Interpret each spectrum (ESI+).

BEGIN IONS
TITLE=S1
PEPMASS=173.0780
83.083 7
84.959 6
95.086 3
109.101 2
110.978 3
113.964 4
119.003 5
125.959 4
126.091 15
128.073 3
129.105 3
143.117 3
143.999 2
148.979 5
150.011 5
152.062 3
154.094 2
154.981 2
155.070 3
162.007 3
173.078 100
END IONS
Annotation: Best ion formula, uncertain: C6H14NaO4+. The call may need more than this one scan. It comes off at 0.6 min.

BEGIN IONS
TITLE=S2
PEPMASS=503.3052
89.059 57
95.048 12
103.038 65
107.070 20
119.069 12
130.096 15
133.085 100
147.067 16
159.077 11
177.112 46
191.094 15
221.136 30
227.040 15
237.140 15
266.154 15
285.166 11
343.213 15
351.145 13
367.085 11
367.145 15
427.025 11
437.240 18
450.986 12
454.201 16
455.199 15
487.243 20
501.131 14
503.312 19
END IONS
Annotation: [M+H]+ of C22H46O12, probably undecaethylene glycol, OCCOCCOCCOCCOCCOCCOCCOCCOCCOCCOCCO. It comes off at 0.9 min.

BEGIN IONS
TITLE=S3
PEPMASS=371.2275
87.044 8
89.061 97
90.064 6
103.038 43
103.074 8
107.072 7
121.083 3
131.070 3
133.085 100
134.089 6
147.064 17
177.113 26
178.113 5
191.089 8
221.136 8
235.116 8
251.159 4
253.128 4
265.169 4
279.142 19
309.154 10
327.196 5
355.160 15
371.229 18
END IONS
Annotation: Best ion formula, uncertain: C16H35O9+. A better scan would help confirm this. Confidence 0.81. It comes off at 0.6 min.
Peak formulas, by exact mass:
- m/z 87.044 C4H7O2+
- m/z 103.038 C4H7O3+
- m/z 133.085 C6H13O3+
- m/z 147.064 C6H11O4+
- m/z 253.128 C10H21O7+
- m/z 309.154 C13H25O8+ (C3H10O lost)
- m/z 371.229 precursor

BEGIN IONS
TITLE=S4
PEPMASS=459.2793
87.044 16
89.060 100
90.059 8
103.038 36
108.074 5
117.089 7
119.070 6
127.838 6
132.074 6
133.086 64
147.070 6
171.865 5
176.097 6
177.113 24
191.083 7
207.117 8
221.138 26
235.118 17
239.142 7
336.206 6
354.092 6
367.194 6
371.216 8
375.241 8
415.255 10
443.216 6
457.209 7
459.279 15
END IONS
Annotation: [M+H]+ of C20H42O11, probably decaethylene glycol, OCCOCCOCCOCCOCCOCCOCCOCCOCCOCCO. Confidence 0.82. It comes off at 0.8 min.
Peak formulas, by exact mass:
- m/z 87.044 C4H7O2+
- m/z 89.060 C4H9O2+
- m/z 119.070 C5H11O3+
- m/z 133.086 C6H13O3+
- m/z 207.117 C16H15+
- m/z 221.138 C10H21O5+
- m/z 235.118 C10H19O6+
- m/z 239.142 C17H19O+
- m/z 415.255 C18H39O10+ (C2H4O lost)
- m/z 459.279 precursor
Structure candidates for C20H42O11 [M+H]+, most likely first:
- decaethylene glycol, OCCOCCOCCOCCOCCOCCOCCOCCOCCOCCO: 0.82
- not listed: 0.18

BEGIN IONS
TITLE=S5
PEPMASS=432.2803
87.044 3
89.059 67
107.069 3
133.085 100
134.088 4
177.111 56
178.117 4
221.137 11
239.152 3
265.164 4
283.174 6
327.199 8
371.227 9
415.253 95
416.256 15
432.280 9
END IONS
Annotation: [M+NH4]+ of C18H38O10, probably Nonaethylene glycol, OCCOCCOCCOCCOCCOCCOCCOCCOCCO. Confidence 0.86. It comes off at 0.8 min.
Peak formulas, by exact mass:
- m/z 89.059 C4H9O2+
- m/z 133.085 C6H13O3+
- m/z 177.111 C8H17O4+
- m/z 221.137 C10H21O5+
- m/z 283.174 C12H27O7+
- m/z 327.199 C14H31O8+
- m/z 371.227 C16H35O9+ (C2H7NO lost)
- m/z 415.253 C18H39O10+ (NH3 lost)
- m/z 432.280 precursor
Structure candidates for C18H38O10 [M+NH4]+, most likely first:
- Nonaethylene glycol, OCCOCCOCCOCCOCCOCCOCCOCCOCCO: 0.86
- not listed: 0.14

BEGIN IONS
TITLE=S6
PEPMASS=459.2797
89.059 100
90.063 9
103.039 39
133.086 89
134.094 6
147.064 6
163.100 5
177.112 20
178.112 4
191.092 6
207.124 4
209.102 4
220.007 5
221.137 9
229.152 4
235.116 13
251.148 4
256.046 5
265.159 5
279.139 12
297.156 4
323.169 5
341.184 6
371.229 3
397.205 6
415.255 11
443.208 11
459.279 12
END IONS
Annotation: [M+H]+ of C20H42O11, probably decaethylene glycol, OCCOCCOCCOCCOCCOCCOCCOCCOCCOCCO. Confidence 0.74. It comes off at 0.8 min.
Peak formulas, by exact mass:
- m/z 89.059 C4H9O2+
- m/z 103.039 C4H7O3+
- m/z 133.086 C6H13O3+
- m/z 147.064 C6H11O4+
- m/z 177.112 C8H17O4+
- m/z 191.092 C8H15O5+
- m/z 209.102 C8H17O6+
- m/z 221.137 C10H21O5+
- m/z 235.116 C10H19O6+
- m/z 397.205 C17H33O10+ (C3H10O lost)
- m/z 459.279 precursor
Structure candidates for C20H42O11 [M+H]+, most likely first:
- decaethylene glycol, OCCOCCOCCOCCOCCOCCOCCOCCOCCOCCO: 0.74
- not listed: 0.26

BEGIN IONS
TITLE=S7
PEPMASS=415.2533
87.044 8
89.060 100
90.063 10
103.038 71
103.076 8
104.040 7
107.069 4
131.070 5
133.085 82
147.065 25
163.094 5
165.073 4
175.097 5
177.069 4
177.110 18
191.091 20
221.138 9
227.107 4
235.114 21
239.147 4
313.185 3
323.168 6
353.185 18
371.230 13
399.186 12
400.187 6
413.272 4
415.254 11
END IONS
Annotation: [M+H]+ of C18H38O10; probably Nonaethylene glycol, OCCOCCOCCOCCOCCOCCOCCOCCOCCO or a near isomer. Confidence 0.77. It comes off at 0.7 min.
Peak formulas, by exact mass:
- m/z 87.044 C4H7O2+
- m/z 89.060 C4H9O2+
- m/z 103.038 C4H7O3+
- m/z 103.076 C5H11O2+
- m/z 131.070 C6H11O3+
- m/z 133.085 C6H13O3+
- m/z 147.065 C6H11O4+
- m/z 177.069 C14H9+
- m/z 191.091 C8H15O5+
- m/z 221.138 C10H21O5+
- m/z 227.107 C15H15O2+
- m/z 415.254 precursor
Structure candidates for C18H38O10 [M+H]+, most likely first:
- Nonaethylene glycol, OCCOCCOCCOCCOCCOCCOCCOCCOCCO: 0.47
- not listed: 0.53

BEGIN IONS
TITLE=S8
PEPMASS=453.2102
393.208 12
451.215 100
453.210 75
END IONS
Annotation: Best ion formula, uncertain: C18H38KO10+. Another ion of the same compound would help confirm this. It comes off at 0.9 min.

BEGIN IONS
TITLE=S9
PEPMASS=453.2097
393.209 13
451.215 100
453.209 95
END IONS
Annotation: Ion formula C18H38KO10+; adduct and structure open. Another ion of the same compound would help confirm this. It comes off at 0.9 min.

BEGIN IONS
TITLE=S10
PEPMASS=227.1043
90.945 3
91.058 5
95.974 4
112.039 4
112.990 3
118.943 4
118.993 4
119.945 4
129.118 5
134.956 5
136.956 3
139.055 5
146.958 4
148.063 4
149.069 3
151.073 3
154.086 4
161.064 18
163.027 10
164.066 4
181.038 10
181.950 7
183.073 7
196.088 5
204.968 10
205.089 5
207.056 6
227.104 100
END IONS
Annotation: Best ion formula, uncertain: C13H16NaO2+. Another ion of the same compound would help confirm this. It comes off at 0.9 min.

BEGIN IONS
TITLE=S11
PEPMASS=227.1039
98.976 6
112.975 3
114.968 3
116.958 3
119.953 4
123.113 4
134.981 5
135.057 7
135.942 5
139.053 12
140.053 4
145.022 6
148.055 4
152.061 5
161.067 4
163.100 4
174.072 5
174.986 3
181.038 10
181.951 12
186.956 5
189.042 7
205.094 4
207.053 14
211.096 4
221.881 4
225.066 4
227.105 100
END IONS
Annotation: Best ion formula, uncertain: C13H16NaO2+. Another ion of the same compound would help confirm this. It comes off at 0.9 min.

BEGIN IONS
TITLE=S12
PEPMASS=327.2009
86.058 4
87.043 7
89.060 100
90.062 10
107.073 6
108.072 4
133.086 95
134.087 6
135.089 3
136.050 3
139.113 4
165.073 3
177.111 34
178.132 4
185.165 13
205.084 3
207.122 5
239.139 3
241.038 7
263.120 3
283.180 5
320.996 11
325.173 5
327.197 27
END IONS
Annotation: heptaethylene glycol, OCCOCCOCCOCCOCCOCCOCCO; C14H30O8, [M+H]+. No standard was run. A better scan would help confirm this. Confidence 0.92. It comes off at 0.6 min.
Peak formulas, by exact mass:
- m/z 87.043 C4H7O2+
- m/z 89.060 C4H9O2+
- m/z 133.086 C6H13O3+
- m/z 177.111 C8H17O4+
- m/z 207.122 C9H19O5+
- m/z 327.197 precursor
Structure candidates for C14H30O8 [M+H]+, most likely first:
- heptaethylene glycol, OCCOCCOCCOCCOCCOCCOCCO: 0.92
- not listed: 0.08

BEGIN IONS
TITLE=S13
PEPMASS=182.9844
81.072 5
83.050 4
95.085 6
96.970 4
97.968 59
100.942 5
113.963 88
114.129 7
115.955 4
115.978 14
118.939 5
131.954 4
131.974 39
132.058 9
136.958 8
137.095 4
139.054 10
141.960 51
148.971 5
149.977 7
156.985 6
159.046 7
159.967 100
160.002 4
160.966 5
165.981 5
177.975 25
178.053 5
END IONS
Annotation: Likely inorganic or metal-containing ion. Confidence 0.80. It comes off at 0.9 min.

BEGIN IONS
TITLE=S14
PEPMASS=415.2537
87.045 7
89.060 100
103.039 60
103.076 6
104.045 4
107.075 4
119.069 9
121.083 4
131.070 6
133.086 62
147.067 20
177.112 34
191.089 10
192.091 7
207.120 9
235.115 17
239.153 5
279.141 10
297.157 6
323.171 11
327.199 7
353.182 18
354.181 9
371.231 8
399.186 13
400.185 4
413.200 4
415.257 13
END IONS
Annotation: [M+H]+ of C18H38O10, probably Nonaethylene glycol, OCCOCCOCCOCCOCCOCCOCCOCCOCCO. A better scan would help confirm this. Confidence 0.76. It comes off at 0.7 min.
Peak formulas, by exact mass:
- m/z 89.060 C4H9O2+
- m/z 103.039 C4H7O3+
- m/z 103.076 C5H11O2+
- m/z 131.070 C6H11O3+
- m/z 133.086 C6H13O3+
- m/z 177.112 C8H17O4+
- m/z 415.257 precursor
Structure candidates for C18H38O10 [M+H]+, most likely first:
- Nonaethylene glycol, OCCOCCOCCOCCOCCOCCOCCOCCOCCO: 0.76
- OCCOCCOCCOCC(COCCO)COCCOCCOCCO: 0.05
- not listed: 0.19

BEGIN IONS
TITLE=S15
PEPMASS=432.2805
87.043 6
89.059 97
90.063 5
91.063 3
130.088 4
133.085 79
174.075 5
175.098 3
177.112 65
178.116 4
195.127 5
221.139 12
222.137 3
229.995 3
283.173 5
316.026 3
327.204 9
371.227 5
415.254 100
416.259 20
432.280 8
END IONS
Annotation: [M+NH4]+ of C18H38O10, probably Nonaethylene glycol, OCCOCCOCCOCCOCCOCCOCCOCCOCCO. Confidence 0.85. It comes off at 0.6 min.
Peak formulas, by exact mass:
- m/z 89.059 C4H9O2+
- m/z 133.085 C6H13O3+
- m/z 174.075 C7H12NO4+
- m/z 177.112 C8H17O4+
- m/z 371.227 C16H35O9+ (C2H7NO lost)
- m/z 415.254 C18H39O10+ (NH3 lost)
- m/z 432.280 precursor
Structure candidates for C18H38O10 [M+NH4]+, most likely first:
- Nonaethylene glycol, OCCOCCOCCOCCOCCOCCOCCOCCOCCO: 0.85
- not listed: 0.15

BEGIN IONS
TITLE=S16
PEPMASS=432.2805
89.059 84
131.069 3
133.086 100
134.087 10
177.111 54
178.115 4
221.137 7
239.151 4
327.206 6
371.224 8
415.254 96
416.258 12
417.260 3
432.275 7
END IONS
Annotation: [M+NH4]+ of C18H38O10, probably Nonaethylene glycol, OCCOCCOCCOCCOCCOCCOCCOCCOCCO. Likely class: Organooxygen compounds. Confidence 0.85. It comes off at 0.6 min.
Peak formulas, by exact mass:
- m/z 89.059 C4H9O2+
- m/z 133.086 C6H13O3+
- m/z 177.111 C8H17O4+
- m/z 221.137 C10H21O5+
- m/z 415.254 C18H39O10+ (NH3 lost)
- m/z 432.275 precursor
Structure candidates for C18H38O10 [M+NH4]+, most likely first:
- Nonaethylene glycol, OCCOCCOCCOCCOCCOCCOCCOCCOCCO: 0.85
- not listed: 0.15

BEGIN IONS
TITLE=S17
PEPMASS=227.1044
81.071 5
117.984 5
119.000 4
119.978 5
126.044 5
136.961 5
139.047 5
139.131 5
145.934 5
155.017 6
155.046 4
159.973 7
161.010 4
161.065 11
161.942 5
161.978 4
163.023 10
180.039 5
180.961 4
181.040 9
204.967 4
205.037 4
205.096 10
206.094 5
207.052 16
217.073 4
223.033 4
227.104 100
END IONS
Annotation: Best ion formula, uncertain: C13H16NaO2+. Another ion of the same compound would help confirm this. It comes off at 0.9 min.

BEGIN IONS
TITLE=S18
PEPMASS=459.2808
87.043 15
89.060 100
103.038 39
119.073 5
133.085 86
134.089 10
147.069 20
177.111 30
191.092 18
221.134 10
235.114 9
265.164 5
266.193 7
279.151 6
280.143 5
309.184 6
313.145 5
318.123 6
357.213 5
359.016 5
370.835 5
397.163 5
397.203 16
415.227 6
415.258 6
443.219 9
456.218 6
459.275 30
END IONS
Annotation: [M+H]+ of C20H42O11, probably decaethylene glycol, OCCOCCOCCOCCOCCOCCOCCOCCOCCOCCO. A better scan would help confirm this. Confidence 0.77. It comes off at 0.8 min.
Peak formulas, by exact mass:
- m/z 87.043 C4H7O2+
- m/z 89.060 C4H9O2+
- m/z 103.038 C4H7O3+
- m/z 133.085 C6H13O3+
- m/z 177.111 C8H17O4+
- m/z 191.092 C8H15O5+
- m/z 265.164 C12H25O6+
- m/z 357.213 C15H33O9+
- m/z 459.275 precursor
Structure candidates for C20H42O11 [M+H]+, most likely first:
- decaethylene glycol, OCCOCCOCCOCCOCCOCCOCCOCCOCCOCCO: 0.77
- not listed: 0.23

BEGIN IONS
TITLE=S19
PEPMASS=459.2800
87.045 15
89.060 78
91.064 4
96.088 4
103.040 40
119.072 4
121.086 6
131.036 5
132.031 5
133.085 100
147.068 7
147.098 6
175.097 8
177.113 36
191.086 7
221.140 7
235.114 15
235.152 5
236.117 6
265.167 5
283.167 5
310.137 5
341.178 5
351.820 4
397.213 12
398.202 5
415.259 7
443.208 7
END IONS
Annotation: [M+H]+ of C20H42O11, probably decaethylene glycol, OCCOCCOCCOCCOCCOCCOCCOCCOCCOCCO. Likely class: Organooxygen compounds. A better scan would help confirm this. Confidence 0.76. It comes off at 0.8 min.
Peak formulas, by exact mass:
- m/z 89.060 C4H9O2+
- m/z 121.086 C5H13O3+
- m/z 133.085 C6H13O3+
- m/z 235.152 C11H23O5+
Structure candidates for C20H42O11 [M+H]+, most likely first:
- decaethylene glycol, OCCOCCOCCOCCOCCOCCOCCOCCOCCOCCO: 0.76
- not listed: 0.24

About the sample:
Organism or sample type: Homo sapiens
MS platform: maXis
Study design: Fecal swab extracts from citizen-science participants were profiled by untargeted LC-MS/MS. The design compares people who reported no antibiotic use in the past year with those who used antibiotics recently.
Material: feces (swab extract)
Method: RP C18 LC-MS/MS positive, maXis qTOF
Extract: 90% ethanol
Study: AMG 500 antibiotics 09222016
Repository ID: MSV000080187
